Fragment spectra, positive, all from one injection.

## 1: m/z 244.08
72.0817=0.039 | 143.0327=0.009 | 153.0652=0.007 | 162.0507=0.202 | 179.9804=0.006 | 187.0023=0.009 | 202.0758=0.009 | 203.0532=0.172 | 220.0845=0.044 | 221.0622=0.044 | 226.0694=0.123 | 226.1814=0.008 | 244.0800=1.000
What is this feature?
By mass alone: 72.0817 C4H10N+. RT = 8.9 min

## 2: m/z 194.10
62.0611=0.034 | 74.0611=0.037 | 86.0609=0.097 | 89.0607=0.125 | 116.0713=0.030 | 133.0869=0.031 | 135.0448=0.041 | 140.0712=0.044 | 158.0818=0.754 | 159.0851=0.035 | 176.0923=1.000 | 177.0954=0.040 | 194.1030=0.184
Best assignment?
No confident match or formula. RT = 9.0 min

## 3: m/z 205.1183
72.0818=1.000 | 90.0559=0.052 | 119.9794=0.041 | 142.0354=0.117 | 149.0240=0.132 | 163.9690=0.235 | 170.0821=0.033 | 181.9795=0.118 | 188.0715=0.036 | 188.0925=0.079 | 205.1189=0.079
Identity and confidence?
By mass alone: 90.0559 C3H8NO2+, 72.0818 C4H10N+. RT = 9.3 min

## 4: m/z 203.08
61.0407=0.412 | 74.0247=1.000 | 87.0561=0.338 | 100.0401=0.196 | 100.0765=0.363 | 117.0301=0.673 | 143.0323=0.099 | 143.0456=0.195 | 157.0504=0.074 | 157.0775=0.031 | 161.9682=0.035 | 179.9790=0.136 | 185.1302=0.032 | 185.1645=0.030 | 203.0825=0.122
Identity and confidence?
By mass alone: 100.0765 C5H10NO+, 100.0401 C4H6NO2+, 87.0561 C3H7N2O+, 74.0247 C2H4NO2+. RT = 9.3 min

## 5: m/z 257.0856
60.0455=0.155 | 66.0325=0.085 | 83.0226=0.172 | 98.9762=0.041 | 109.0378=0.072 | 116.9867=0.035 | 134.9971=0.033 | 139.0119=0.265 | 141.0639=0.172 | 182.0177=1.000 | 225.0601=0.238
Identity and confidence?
By mass alone: 60.0455 C2H6NO+. RT = 9.3 min

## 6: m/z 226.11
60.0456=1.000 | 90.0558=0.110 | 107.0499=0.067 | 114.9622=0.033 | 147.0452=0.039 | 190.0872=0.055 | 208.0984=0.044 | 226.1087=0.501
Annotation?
By mass alone: 107.0499 C7H7O+, 90.0558 C3H8NO2+. RT = 9.4 min

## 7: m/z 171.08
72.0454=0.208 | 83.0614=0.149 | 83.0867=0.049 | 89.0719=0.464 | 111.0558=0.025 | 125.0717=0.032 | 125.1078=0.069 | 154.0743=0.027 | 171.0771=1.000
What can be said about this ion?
By mass alone: 83.0867 C6H11+. RT = 9.7 min

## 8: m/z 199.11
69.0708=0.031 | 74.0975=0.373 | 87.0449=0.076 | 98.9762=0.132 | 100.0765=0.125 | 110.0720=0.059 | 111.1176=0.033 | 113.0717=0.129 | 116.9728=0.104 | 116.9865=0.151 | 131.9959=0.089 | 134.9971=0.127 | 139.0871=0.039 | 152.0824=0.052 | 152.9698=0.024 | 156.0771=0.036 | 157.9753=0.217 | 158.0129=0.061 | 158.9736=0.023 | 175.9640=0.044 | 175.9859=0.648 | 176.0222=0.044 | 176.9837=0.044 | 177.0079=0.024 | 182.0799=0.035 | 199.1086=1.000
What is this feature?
By mass alone: 113.0717 C5H9N2O+, 111.1176 C8H15+, 100.0765 C5H10NO+, 87.0449 C4H7O2+, 74.0975 C4H12N+. RT = 9.7 min

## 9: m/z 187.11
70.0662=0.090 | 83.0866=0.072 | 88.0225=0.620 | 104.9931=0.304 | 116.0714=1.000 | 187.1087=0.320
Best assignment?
By mass alone: 116.0714 C5H10NO2+, 83.0866 C6H11+, 70.0662 C4H8N+. RT = 9.7 min

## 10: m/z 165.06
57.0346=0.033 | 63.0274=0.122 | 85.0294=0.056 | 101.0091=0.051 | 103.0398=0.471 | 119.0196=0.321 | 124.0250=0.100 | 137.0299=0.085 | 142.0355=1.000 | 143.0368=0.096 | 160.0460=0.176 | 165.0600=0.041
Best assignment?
By mass alone: 103.0398 C4H7O3+. RT = 9.7 min

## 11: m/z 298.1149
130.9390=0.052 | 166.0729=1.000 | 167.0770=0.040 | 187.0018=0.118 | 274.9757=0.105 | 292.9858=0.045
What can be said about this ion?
Not annotated. RT = 9.8 min

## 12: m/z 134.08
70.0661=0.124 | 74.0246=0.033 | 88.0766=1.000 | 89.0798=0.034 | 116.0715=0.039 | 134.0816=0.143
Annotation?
No confident match or formula. RT = 9.9 min

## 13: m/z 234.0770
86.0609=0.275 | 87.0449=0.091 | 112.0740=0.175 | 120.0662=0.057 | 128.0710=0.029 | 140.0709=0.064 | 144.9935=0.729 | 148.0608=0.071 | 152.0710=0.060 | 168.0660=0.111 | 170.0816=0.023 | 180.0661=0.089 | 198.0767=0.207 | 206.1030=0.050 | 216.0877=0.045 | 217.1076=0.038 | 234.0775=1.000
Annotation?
By mass alone: 87.0449 C4H7O2+, 86.0609 C4H8NO+. RT = 9.9 min

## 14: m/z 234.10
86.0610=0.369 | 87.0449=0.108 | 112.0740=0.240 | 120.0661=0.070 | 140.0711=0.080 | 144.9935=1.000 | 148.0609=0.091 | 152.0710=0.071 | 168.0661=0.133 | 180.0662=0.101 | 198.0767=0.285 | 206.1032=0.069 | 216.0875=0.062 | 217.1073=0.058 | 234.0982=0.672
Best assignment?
By mass alone: 87.0449 C4H7O2+, 86.0610 C4H8NO+. RT = 9.9 min

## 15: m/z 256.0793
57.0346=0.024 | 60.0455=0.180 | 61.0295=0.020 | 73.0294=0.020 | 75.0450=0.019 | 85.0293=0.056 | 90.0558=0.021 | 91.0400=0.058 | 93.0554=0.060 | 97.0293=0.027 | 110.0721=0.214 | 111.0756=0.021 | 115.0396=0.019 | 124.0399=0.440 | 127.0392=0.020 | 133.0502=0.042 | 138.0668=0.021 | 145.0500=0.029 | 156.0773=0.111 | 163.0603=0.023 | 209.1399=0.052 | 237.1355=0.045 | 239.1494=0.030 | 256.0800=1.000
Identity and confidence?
By mass alone: 97.0293 C5H5O2+, 93.0554 C3H9O3+, 91.0400 C3H7O3+, 85.0293 C4H5O2+, 60.0455 C2H6NO+, 57.0346 C3H5O+. RT = 9.9 min

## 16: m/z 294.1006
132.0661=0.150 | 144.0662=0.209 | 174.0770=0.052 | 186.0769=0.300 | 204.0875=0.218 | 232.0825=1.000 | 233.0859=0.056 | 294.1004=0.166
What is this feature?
By mass alone: 144.0662 C6H10NO3+, 132.0661 C5H10NO3+. RT = 10.0 min

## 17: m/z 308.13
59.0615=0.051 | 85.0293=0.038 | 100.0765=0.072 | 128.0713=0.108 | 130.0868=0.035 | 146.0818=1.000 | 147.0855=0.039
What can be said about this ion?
By mass alone: 146.0818 C6H12NO3+, 128.0713 C6H10NO2+, 100.0765 C5H10NO+. RT = 10.0 min

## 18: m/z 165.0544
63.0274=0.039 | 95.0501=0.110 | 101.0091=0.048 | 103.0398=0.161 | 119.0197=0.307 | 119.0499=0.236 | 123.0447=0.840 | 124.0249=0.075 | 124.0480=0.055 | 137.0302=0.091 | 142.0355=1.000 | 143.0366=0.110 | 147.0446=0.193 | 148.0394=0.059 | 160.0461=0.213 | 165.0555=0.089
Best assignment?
By mass alone: 123.0447 C7H7O2+, 103.0398 C4H7O3+, 95.0501 C6H7O+. RT = 10.0 min

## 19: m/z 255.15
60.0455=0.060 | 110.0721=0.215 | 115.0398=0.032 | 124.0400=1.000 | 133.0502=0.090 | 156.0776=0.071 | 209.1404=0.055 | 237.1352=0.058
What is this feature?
By mass alone: 60.0455 C2H6NO+. RT = 10.1 min

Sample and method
Sample origin: Avena barbata
MS platform: Q Exactive
Preparation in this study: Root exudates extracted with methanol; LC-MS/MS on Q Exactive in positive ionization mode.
Sample: material: root exudate; method: positive mode, MS/MS, Q Exactive; setting: hydroponic culture; extract: methanol; time: 9 weeks
Dataset: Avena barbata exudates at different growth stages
